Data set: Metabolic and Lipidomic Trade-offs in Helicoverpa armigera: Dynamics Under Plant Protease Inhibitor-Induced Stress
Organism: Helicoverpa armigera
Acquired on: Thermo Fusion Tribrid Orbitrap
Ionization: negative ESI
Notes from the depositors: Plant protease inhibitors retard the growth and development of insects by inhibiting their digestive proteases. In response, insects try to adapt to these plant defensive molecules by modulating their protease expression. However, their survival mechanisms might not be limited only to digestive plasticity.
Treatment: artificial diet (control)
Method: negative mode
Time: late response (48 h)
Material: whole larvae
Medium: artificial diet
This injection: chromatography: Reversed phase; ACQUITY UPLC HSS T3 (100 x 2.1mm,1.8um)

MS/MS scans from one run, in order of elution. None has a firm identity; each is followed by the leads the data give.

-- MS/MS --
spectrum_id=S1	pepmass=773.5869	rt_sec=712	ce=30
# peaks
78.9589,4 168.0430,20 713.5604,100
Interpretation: Likely formula C41H81N2O6P ([M+HCOO]-, ion C42H82N2O8P-). Estimated probability 0.96.
Annotated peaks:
168.0430: C4H11NO4P-
713.5604: C40H78N2O6P- (C2H4O2 lost)

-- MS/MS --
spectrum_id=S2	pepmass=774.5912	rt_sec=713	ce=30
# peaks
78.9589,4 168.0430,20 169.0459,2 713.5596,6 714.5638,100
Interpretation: Tentatively the lipid SM 36:2;O2 (C41H81N2O6P, [M+HCOO]-). The selected precursor is its M+1 isotope peak. Estimated probability 0.63.

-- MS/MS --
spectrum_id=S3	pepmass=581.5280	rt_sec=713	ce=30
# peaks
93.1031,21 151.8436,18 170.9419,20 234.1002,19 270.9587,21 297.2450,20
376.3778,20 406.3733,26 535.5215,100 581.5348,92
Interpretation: Neutral losses: CH2O2 to 535.5215. Formula candidates: C35H69N2O4- (score 0.52, explains 41%). Assuming C35H69N2O4-: fragment formulas: 535.5215 C34H67N2O2-, 297.2450 C18H33O3-. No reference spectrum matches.

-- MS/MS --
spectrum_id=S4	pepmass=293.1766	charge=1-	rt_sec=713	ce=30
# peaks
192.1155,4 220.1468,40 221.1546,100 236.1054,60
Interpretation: Formula candidates: C17H25O4- (score 0.87, explains 93%). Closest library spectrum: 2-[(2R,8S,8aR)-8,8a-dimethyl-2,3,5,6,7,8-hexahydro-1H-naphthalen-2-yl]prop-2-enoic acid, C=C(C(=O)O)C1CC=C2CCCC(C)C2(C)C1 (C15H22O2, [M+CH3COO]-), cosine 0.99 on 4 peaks; too weak to name it.

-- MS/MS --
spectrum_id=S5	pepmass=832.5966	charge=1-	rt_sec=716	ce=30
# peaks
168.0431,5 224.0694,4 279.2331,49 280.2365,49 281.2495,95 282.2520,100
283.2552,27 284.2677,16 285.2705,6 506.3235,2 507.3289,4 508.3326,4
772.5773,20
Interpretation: Tentative composition C45H85NO10P-. The selected precursor is its M+2 isotope peak.

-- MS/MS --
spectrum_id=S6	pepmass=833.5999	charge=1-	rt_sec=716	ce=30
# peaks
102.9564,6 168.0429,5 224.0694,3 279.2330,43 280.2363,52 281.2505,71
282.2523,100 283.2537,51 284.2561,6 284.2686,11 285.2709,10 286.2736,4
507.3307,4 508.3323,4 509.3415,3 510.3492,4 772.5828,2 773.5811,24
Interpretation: Tentative composition C44H86N2O10P-. Another ion of the same compound would help confirm this.

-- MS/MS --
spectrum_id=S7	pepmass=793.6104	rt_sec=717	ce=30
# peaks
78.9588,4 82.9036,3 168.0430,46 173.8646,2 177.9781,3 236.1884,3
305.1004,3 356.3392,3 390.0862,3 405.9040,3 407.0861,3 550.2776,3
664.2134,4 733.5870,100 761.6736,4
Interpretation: Likely the lipid SM 36:0;O3 (C41H85N2O7P, [M+HCOO]-). Estimated probability 0.74.
Annotated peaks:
78.9588: O3P-
168.0430: C4H11NO4P-
733.5870: C40H82N2O7P- (C2H4O2 lost)

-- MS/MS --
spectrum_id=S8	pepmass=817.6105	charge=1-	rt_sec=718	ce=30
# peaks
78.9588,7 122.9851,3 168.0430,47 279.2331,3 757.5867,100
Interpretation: Likely the lipid SM 38:2;O3 (C43H85N2O7P, [M+HCOO]-). Estimated probability 0.80.
Annotated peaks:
78.9588: O3P-
168.0430: C4H11NO4P-
757.5867: C42H82N2O7P- (C2H4O2 lost)
